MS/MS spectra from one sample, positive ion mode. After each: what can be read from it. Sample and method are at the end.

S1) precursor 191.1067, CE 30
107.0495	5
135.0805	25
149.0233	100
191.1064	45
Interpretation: The ion is C12H15O2+. This ion alone may not settle the call. Much of the strong signal is not assigned to this ion. Observed at 212 s.

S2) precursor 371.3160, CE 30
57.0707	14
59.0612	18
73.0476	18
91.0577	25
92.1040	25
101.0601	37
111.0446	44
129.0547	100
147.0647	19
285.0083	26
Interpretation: The ion is C22H43O4+. This scan alone may not settle the call. Confidence 0.96. The spectrum may be mixed. Observed at 213 s.
Assigned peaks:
  m/z 129.0547 C6H9O3+
  m/z 111.0446 C6H7O2+
  m/z 101.0601 C5H9O2+
  m/z 57.0707 C4H9+

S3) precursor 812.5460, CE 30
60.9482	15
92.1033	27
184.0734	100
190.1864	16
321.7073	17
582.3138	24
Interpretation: Likely formula C44H78NO10P ([M+H]+, ion C44H79NO10P+). This scan alone may not settle the call. Confidence 0.76. Observed at 211 s.
Assigned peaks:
  m/z 184.0734 C5H15NO4P+

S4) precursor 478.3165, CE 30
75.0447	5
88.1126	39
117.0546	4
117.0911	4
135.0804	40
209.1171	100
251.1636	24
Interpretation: Tentative composition C27H44NO6+. Likely class: Benzene and substituted derivatives. Confidence 0.81. Observed at 215 s.
Assigned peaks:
  m/z 209.1171 C12H17O3+
  m/z 135.0804 C9H11O+
  m/z 117.0911 C6H13O2+
  m/z 117.0546 C5H9O3+
  m/z 75.0447 C3H7O2+

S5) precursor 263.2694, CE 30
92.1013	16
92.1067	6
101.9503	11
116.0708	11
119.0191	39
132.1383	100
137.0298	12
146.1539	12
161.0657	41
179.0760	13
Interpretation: Tentative composition C14H35N2O2+. Much of the strong signal is not assigned to this ion. The spectrum may be mixed. Observed at 215 s.

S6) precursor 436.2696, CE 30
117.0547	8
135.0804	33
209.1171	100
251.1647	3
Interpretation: [M+NH4]+ of C24H34O6, probably CC(C)OCC(O)COc1ccc(C(C)(C)c2ccc(OCC(O)CO)cc2)cc1. Confidence 0.78. Observed at 214 s.
Assigned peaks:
  m/z 209.1171 C12H17O3+
  m/z 135.0804 C9H11O+
  m/z 117.0547 C5H9O3+
Candidates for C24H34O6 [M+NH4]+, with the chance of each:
  CC(C)OCC(O)COc1ccc(C(C)(C)c2ccc(OCC(O)CO)cc2)cc1: 78%
  something else: 22%

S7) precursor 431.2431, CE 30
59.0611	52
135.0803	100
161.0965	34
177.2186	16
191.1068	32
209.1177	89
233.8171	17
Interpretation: Likely formula C25H34O6 ([M+H]+, ion C25H35O6+). Confidence 0.75. Observed at 210 s.
Assigned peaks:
  m/z 209.1177 C12H17O3+
  m/z 191.1068 C12H15O2+
  m/z 161.0965 C11H13O+
  m/z 135.0803 C9H11O+

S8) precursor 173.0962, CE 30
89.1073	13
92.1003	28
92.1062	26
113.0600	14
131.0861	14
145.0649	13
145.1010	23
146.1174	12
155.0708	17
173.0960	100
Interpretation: Tentative composition C12H13O+. This scan alone may not settle the call. The spectrum may be mixed. Observed at 218 s.

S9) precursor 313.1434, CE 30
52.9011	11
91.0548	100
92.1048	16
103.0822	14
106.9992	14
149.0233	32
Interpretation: [M+H]+ of C19H20O4; a weak lead is Benzyl butyl phthalate, CCCCOC(=O)c1ccccc1C(=O)OCc1ccccc1 or something close to it. Confidence 0.59. Observed at 217 s.
Assigned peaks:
  m/z 149.0233 C8H5O3+
  m/z 91.0548 C7H7+
Candidates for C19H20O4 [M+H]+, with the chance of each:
  Benzyl butyl phthalate, CCCCOC(=O)c1ccccc1C(=O)OCc1ccccc1: 59%
  something else: 41%

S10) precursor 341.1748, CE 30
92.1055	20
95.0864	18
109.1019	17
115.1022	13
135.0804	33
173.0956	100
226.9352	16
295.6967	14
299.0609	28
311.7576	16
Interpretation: Tentative composition C21H25O4+. This scan alone may not settle the call. The spectrum may be mixed. Observed at 218 s.

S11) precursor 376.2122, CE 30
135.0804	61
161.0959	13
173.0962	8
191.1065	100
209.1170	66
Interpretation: [M+NH4]+ of C21H26O5, probably Bisphenol A (2,3-dihydroxypropyl) glycidyl ether, CC(C)(c1ccc(OCC(O)CO)cc1)c1ccc(OCC2CO2)cc1. Confidence 0.88. Observed at 212 s.
Assigned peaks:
  m/z 209.1170 C12H17O3+ (*C(C)(C)c1ccc(OCC(O)CO)cc1)
  m/z 191.1065 C12H15O2+ (*C(C)(C)c1ccc(OCC2CO2)cc1)
  m/z 173.0962 C12H13O+
  m/z 161.0959 C11H13O+
  m/z 135.0804 C9H11O+
Candidates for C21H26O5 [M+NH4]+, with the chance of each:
  Bisphenol A (2,3-dihydroxypropyl) glycidyl ether, CC(C)(c1ccc(OCC(O)CO)cc1)c1ccc(OCC2CO2)cc1: 88%
  something else: 12%

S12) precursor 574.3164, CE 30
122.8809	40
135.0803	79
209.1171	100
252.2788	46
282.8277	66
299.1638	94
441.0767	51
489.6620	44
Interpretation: The ion is C35H44NO6+. This scan alone may not settle the call. Observed at 217 s.

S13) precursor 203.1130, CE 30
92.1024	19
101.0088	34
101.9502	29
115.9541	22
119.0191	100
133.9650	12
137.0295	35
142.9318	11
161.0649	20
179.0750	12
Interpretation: Likely magnesium adduct ion: MgC8H19O4+. Confidence 0.80. The spectrum may be mixed. Observed at 211 s.

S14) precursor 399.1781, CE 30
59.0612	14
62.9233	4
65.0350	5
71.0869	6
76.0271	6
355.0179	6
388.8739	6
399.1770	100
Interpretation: Tentative composition C21H28NaO6+. This ion alone may not settle the call. Observed at 210 s.

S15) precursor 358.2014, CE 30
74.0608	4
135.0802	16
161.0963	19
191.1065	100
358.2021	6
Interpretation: [M+NH4]+ of C21H24O4, probably Bisphenol A diglycidyl ether, CC(C)(c1ccc(OCC2CO2)cc1)c1ccc(OCC2CO2)cc1. Confidence 0.89. Observed at 216 s.
Assigned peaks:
  m/z 358.2021 C21H28NO4+ (precursor)
  m/z 191.1065 C12H15O2+ (*C(C)(C)c1ccc(OCC2CO2)cc1)
  m/z 161.0963 C11H13O+
  m/z 135.0802 C9H11O+
Candidates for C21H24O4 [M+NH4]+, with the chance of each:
  Bisphenol A diglycidyl ether, CC(C)(c1ccc(OCC2CO2)cc1)c1ccc(OCC2CO2)cc1: 89%
  something else: 11%

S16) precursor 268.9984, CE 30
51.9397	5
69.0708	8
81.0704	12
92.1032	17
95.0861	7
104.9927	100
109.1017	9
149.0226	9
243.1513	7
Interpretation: Likely salt cluster ion: C6H9O6Na4+. Confidence 0.97. The spectrum may be mixed. Observed at 217 s.

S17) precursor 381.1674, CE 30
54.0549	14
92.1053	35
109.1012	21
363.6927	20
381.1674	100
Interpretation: The ion is C21H26NaO5+. This ion alone may not settle the call. Observed at 215 s.

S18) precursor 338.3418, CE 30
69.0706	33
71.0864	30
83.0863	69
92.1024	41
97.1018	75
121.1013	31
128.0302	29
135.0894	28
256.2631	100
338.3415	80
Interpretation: Tentative composition C22H44NO+. Observed at 212 s.

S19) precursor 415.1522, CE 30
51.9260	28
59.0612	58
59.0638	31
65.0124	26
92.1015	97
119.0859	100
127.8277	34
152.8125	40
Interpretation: The ion is C21H28KO6+. This ion alone may not settle the call. Much of the strong signal is not assigned to this ion. Observed at 214 s.

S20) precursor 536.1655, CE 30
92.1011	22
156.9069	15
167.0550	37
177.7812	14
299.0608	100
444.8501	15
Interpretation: Likely siloxane background ion. This scan alone may not settle the call. Confidence 0.93. Observed at 219 s.

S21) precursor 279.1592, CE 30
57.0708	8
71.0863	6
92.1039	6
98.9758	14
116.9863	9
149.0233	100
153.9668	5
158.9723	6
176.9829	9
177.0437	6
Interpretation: [M+H]+ of C16H22O4; best candidate, uncertain: MEHP, CCCCC(CC)COC(=O)c1ccccc1C(=O)O. Likely class: Benzene and substituted derivatives. Confidence 0.55. Observed at 215 s.
Assigned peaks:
  m/z 149.0233 C8H5O3+
  m/z 71.0863 C5H11+
  m/z 57.0708 C4H9+
Candidates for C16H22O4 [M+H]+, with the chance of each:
  MEHP, CCCCC(CC)COC(=O)c1ccccc1C(=O)O: 55%
  Dibutyl phthalate, CCCCOC(=O)c1ccccc1C(=O)OCCCC: 8%
  Octyl hydrogen phthalate, CCCCCCCCOC(=O)c1ccccc1C(=O)O: 6%
  Diisobutyl phthalate, CC(C)COC(=O)c1ccccc1C(=O)OCC(C)C: 4%
  something else: 27%

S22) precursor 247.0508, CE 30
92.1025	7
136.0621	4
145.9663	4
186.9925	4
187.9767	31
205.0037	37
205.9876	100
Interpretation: Likely inorganic or metal-containing ion. Confidence 0.80. Observed at 215 s.

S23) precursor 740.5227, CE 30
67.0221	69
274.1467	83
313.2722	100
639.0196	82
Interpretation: Tentative composition C41H75NO8P+. This scan alone may not settle the call. Observed at 211 s.

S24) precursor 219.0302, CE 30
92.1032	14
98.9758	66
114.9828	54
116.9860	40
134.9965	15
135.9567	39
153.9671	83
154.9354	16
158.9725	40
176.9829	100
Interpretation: Likely inorganic or metal-containing ion. Confidence 0.80. Observed at 219 s.

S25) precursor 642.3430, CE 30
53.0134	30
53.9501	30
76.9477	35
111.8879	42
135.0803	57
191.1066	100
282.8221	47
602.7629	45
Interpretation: [M+NH4]+ of C39H44O7; best candidate, uncertain: CC(C)(c1ccc(OCC(O)COc2ccc(C(C)(C)c3ccc(OCC4CO4)cc3)cc2)cc1)c1ccc(OCC2CO2)cc1. Much of the strong signal is not assigned to this ion. Observed at 214 s.

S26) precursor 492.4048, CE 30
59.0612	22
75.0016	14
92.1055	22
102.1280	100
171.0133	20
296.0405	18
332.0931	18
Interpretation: Tentative composition C30H54NO4+. This scan alone may not settle the call. Much of the strong signal is not assigned to this ion. Observed at 217 s.

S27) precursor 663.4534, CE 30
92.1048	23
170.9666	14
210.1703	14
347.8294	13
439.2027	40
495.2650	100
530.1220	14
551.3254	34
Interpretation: [M+H]+ of C42H63O4P; best candidate, uncertain: Tris(2,4-di-tert-butylphenyl)phosphate, CC(C)(C)c1ccc(OP(=O)(Oc2ccc(C(C)(C)C)cc2C(C)(C)C)Oc2ccc(C(C)(C)C)cc2C(C)(C)C)c(C(C)(C)C)c1. Observed at 216 s.

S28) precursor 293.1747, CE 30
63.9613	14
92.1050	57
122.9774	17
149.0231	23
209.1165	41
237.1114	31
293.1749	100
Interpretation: Tentative composition C17H25O4+. This scan alone may not settle the call. Observed at 216 s.

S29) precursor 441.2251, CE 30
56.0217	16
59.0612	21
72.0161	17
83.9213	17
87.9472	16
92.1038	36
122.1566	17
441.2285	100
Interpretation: The ion is C24H34NaO6+. This ion alone may not settle the call. Much of the strong signal is not assigned to this ion. Observed at 213 s.

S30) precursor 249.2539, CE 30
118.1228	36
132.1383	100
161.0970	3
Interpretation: Low-mass fragments fit 132.1383 C7H18NO+, 118.1228 C6H16NO+. Observed at 211 s.

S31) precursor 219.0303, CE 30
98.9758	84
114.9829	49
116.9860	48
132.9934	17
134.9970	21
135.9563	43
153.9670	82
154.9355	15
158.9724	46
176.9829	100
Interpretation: Likely inorganic or metal-containing ion. Confidence 0.80. The spectrum may be mixed. Observed at 209 s.

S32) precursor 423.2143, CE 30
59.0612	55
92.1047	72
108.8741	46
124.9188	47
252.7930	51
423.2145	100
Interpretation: The ion is C24H32NaO5+. This ion alone may not settle the call. Much of the strong signal is not assigned to this ion. Observed at 210 s.

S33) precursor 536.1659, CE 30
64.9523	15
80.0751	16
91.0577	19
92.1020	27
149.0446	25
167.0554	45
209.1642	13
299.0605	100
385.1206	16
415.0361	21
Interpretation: Likely siloxane background ion. Confidence 0.95. Observed at 209 s.

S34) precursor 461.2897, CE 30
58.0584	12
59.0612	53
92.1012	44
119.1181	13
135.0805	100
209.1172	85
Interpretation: [M+H]+ of C27H40O6; best candidate, uncertain: CC(C)OCC(O)COc1ccc(C(C)(C)c2ccc(OCC(O)COC(C)C)cc2)cc1. Confidence 0.58. Observed at 211 s.
Assigned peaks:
  m/z 209.1172 C12H17O3+
  m/z 135.0805 C9H11O+
Candidates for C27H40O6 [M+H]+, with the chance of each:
  CC(C)OCC(O)COc1ccc(C(C)(C)c2ccc(OCC(O)COC(C)C)cc2)cc1: 58%
  something else: 42%

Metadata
Sample origin: Homo sapiens
Acquired on: Thermo Q Exactive Orbitrap
Material: cultured CD34+-derived reticulocytes
Extract: MeOH:MeCN:H2O (5:3:2)
Method: lipidomics, positive mode
Study: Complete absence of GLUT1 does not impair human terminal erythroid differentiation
